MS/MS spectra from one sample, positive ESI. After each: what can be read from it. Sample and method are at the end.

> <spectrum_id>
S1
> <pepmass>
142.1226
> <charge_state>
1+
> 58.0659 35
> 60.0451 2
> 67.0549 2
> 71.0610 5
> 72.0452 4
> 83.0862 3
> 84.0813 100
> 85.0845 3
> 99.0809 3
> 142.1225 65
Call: C8H16NO+; most likely C8H15NO as [M+H]+. No structure assigned. RT 4.5 min.
Peak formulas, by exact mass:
- m/z 58.0659 C3H8N+ loss of C5H8O
- m/z 72.0452 C3H6NO+ loss of C5H10
- m/z 84.0813 C5H10N+ loss of C3H6O
- m/z 142.1225 C8H16NO+ precursor

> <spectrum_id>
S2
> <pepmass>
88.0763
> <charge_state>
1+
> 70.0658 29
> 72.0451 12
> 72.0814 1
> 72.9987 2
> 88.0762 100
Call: C4H10NO+; most likely C4H9NO as [M+H]+. No structure assigned. RT 4.5 min.
Peak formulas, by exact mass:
- m/z 70.0658 C4H8N+ loss of H2O
- m/z 72.0451 C3H6NO+ loss of CH4
- m/z 88.0762 C4H10NO+ precursor

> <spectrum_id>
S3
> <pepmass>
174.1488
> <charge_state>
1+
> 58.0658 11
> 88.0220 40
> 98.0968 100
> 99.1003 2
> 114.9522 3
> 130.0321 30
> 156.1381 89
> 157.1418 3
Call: Ion formula C9H20NO2+; adduct and structure open. RT 4.5 min.
Peak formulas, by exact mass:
- m/z 58.0658 C3H8N+
- m/z 98.0968 C6H12N+ loss of C3H8O2
- m/z 156.1381 C9H18NO+ loss of H2O
Candidates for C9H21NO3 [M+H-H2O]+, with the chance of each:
- Triisopropanolamine, CC(O)CN(CC(C)O)CC(C)O (30%)
- something else (70%)

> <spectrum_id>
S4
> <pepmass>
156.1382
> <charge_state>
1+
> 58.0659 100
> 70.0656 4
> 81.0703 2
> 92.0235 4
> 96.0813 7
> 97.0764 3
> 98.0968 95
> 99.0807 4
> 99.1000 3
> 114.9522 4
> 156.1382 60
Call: [M+H]+ of C9H17NO; best candidate, uncertain: Triacetonamine, CC1(C)CC(=O)CC(C)(C)N1. RT 4.5 min.
Peak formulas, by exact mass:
- m/z 58.0659 C3H8N+ loss of C6H10O
- m/z 96.0813 C6H10N+ loss of C3H8O
- m/z 98.0968 C6H12N+ loss of C3H6O
- m/z 156.1382 C9H18NO+ precursor
Candidates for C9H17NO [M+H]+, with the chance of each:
- Triacetonamine, CC1(C)CC(=O)CC(C)(C)N1 (66%)
- something else (34%)

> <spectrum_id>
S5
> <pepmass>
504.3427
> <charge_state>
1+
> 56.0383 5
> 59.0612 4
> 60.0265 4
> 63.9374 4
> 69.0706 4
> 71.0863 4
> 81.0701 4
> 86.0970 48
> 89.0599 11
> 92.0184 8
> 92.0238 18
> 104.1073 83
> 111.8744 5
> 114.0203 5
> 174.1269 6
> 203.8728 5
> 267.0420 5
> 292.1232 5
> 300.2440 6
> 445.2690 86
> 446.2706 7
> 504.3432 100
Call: Tentatively the lipid LPC O-16:0 (C24H52NO6P, [M+Na]+). RT 4.6 min.
Peak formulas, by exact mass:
- m/z 69.0706 C5H9+
- m/z 71.0863 C5H11+
- m/z 81.0701 C6H9+
- m/z 86.0970 C5H12N+
- m/z 104.1073 C5H14NO+
- m/z 445.2690 C21H43NaO6P+ loss of C3H9N
- m/z 504.3432 C24H52NNaO6P+ precursor

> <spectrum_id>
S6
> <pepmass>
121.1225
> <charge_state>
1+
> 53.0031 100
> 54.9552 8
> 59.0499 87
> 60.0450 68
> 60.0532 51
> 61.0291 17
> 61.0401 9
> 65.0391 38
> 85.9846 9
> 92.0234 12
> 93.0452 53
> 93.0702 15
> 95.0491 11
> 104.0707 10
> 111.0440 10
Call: No confident match or formula. RT 4.6 min.

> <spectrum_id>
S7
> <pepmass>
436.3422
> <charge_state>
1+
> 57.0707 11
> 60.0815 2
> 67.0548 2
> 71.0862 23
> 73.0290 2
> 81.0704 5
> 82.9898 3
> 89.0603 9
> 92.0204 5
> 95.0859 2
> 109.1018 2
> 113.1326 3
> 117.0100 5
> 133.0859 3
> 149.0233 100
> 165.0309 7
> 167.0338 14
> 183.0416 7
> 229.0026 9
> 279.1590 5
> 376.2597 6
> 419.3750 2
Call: C26H46NO4+; most likely C26H42O4 as [M+NH4]+. No structure assigned. Likely class: Benzene and substituted derivatives. RT 4.6 min.
Peak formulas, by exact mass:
- m/z 57.0707 C4H9+
- m/z 71.0862 C5H11+
- m/z 81.0704 C6H9+
- m/z 149.0233 C8H5O3+
- m/z 167.0338 C8H7O4+
- m/z 279.1590 C16H23O4+
Candidates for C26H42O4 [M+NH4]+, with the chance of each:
- Dinonyl phthalate, CCCCCCCCCOC(=O)c1ccccc1C(=O)OCCCCCCCCC (11%)
- Octyl decyl phthalate, CCCCCCCCCCOC(=O)c1ccccc1C(=O)OCCCCCCCC (5%)
- 1-O-heptyl 2-O-undecyl benzene-1,2-dicarboxylate, CCCCCCCCCCCOC(=O)c1ccccc1C(=O)OCCCCCCC (4%)
- bis(2-ethylheptyl) benzene-1,2-dicarboxylate, CCCCCC(CC)COC(=O)c1ccccc1C(=O)OCC(CC)CCCCC (3%)
- something else (77%)

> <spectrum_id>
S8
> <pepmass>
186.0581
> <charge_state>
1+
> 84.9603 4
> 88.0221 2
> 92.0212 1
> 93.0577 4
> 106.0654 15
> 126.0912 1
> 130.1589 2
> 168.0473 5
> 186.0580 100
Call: Best ion formula, uncertain: C8H12NO2S+. RT 4.6 min.
Peak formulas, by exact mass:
- m/z 88.0221 C3H6NS+ loss of C5H6O2
- m/z 93.0577 C6H7N+•
- m/z 106.0654 C7H8N+ loss of CH4O2S
- m/z 168.0473 C8H10NOS+ loss of H2O
- m/z 186.0580 C8H12NO2S+ precursor

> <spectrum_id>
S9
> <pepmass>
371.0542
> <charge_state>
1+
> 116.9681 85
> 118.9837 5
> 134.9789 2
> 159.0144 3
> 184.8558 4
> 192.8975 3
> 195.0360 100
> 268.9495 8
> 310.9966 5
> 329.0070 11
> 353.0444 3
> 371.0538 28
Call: Likely metal adduct ion. RT 4.6 min.

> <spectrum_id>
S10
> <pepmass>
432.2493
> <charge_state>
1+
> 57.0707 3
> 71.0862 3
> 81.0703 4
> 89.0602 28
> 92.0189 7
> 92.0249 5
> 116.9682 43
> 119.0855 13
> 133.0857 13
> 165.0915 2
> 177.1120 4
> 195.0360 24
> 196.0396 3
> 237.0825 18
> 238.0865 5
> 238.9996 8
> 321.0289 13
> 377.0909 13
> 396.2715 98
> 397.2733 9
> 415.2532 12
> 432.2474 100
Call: Fragments with one fitting formula: 119.0855 C9H11+, 89.0602 C4H9O2+. Possible markers: 89.0602 (polyethylene glycol unit). RT 4.6 min.

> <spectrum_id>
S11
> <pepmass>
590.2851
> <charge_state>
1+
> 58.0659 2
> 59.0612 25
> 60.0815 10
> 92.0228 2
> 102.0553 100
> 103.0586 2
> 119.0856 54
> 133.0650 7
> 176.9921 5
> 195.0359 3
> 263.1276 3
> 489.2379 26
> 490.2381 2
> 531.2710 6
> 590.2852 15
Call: Fragments with one fitting formula: 119.0856 C9H11+, 102.0553 C4H8NO2+. RT 4.6 min.

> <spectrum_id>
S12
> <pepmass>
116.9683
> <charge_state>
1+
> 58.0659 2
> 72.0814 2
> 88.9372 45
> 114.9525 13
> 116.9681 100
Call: Likely inorganic or metal-containing ion. RT 4.6 min.

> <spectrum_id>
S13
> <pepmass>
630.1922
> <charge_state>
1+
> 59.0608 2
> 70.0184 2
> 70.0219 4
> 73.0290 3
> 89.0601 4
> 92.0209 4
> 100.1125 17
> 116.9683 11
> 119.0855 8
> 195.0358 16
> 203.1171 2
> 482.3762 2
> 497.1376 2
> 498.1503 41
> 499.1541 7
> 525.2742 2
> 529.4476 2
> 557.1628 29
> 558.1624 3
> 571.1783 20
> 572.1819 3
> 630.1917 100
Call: Losses from the precursor: C5H8O4 to 498.1503. Fragments with one fitting formula: 119.0855 C9H11+, 100.1125 C6H14N+, 89.0601 C4H9O2+, 73.0290 C3H5O2+. RT 4.6 min.

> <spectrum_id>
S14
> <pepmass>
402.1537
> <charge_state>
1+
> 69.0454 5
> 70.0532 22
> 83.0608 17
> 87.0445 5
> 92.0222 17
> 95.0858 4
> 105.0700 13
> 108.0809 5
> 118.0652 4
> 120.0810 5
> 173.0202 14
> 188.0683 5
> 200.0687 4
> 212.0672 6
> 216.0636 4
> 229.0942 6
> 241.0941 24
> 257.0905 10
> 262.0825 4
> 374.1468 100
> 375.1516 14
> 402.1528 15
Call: Fragments with one fitting formula: 120.0810 C8H10N+, 108.0809 C7H10N+, 105.0700 C8H9+, 83.0608 C4H7N2+. RT 4.6 min.

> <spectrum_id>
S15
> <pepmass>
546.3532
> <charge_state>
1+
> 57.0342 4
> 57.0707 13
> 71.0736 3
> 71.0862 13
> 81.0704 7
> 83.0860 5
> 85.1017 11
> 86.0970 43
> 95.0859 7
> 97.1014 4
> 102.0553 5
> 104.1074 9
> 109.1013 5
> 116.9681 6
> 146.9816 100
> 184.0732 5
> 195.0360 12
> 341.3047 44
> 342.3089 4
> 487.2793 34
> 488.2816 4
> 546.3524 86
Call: C26H54NNaO7P+; most likely C26H54NO7P as [M+Na]+. No structure assigned. RT 4.7 min.
Peak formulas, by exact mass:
- m/z 57.0707 C4H9+
- m/z 71.0862 C5H11+
- m/z 81.0704 C6H9+
- m/z 83.0860 C6H11+
- m/z 85.1017 C6H13+
- m/z 86.0970 C5H12N+
- m/z 95.0859 C7H11+
- m/z 102.0553 C4H8NO2+
- m/z 104.1074 C5H14NO+
- m/z 109.1013 C8H13+
- m/z 146.9816 C2H5NaO4P+
- m/z 546.3524 C26H54NNaO7P+ precursor

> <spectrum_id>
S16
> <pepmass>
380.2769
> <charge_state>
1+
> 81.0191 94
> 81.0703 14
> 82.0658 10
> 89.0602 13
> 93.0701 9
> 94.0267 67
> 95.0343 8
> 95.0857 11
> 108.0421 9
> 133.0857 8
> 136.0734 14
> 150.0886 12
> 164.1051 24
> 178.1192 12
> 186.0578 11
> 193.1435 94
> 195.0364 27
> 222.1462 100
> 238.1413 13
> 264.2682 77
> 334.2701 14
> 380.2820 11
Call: Fragments with one fitting formula: 95.0857 C7H11+, 93.0701 C7H9+, 89.0602 C4H9O2+, 82.0658 C5H8N+, 81.0703 C6H9+. RT 4.7 min.

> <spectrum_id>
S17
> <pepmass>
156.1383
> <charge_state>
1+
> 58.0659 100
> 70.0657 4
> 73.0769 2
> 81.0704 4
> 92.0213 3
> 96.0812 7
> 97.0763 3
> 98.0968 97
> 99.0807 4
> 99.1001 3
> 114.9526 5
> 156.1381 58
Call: [M+H]+ of C9H17NO; best candidate, uncertain: Triacetonamine, CC1(C)CC(=O)CC(C)(C)N1. RT 4.7 min.
Peak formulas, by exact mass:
- m/z 58.0659 C3H8N+ loss of C6H10O
- m/z 96.0812 C6H10N+ loss of C3H8O
- m/z 98.0968 C6H12N+ loss of C3H6O
- m/z 99.0807 C6H11O+ loss of C3H7N
- m/z 156.1381 C9H18NO+ precursor
Candidates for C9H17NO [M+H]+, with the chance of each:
- Triacetonamine, CC1(C)CC(=O)CC(C)(C)N1 (66%)
- something else (34%)

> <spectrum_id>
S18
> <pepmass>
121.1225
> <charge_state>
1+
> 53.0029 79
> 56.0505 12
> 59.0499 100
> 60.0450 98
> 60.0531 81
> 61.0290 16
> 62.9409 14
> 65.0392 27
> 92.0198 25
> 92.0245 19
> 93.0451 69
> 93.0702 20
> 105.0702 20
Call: No confident match or formula. RT 4.7 min.

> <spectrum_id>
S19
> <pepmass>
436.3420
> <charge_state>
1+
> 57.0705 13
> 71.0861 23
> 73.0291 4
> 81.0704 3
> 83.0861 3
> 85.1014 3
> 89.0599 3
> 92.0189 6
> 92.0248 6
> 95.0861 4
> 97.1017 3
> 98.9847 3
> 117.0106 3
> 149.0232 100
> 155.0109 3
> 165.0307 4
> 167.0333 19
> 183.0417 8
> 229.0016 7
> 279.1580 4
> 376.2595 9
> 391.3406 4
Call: C26H46NO4+; most likely C26H42O4 as [M+NH4]+. No structure assigned. Likely class: Benzene and substituted derivatives. RT 4.7 min.
Peak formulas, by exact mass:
- m/z 57.0705 C4H9+
- m/z 71.0861 C5H11+
- m/z 149.0232 C8H5O3+
Candidates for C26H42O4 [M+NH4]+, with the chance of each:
- Dinonyl phthalate, CCCCCCCCCOC(=O)c1ccccc1C(=O)OCCCCCCCCC (11%)
- Octyl decyl phthalate, CCCCCCCCCCOC(=O)c1ccccc1C(=O)OCCCCCCCC (5%)
- 1-O-heptyl 2-O-undecyl benzene-1,2-dicarboxylate, CCCCCCCCCCCOC(=O)c1ccccc1C(=O)OCCCCCCC (4%)
- bis(2-ethylheptyl) benzene-1,2-dicarboxylate, CCCCCC(CC)COC(=O)c1ccccc1C(=O)OCC(CC)CCCCC (3%)
- something else (77%)

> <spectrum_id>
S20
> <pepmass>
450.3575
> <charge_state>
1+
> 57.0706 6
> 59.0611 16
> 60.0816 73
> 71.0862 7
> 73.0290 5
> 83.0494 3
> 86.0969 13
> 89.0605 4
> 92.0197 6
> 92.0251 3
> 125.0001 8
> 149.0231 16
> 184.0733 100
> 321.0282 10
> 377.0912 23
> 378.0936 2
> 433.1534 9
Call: Fragments with one fitting formula: 86.0969 C5H12N+, 73.0290 C3H5O2+, 71.0862 C5H11+. RT 4.7 min.

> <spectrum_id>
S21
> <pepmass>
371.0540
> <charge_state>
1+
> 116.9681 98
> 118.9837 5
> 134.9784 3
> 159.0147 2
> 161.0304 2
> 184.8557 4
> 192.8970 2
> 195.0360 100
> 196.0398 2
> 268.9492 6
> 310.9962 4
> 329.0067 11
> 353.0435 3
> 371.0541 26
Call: Likely metal adduct ion. RT 4.8 min.

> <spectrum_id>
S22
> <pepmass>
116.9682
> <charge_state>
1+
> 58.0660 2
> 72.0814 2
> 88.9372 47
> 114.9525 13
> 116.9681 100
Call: Likely inorganic or metal-containing ion. RT 4.8 min.

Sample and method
Sample origin: Homo sapiens
Instrument: Q-Exactive MS
Study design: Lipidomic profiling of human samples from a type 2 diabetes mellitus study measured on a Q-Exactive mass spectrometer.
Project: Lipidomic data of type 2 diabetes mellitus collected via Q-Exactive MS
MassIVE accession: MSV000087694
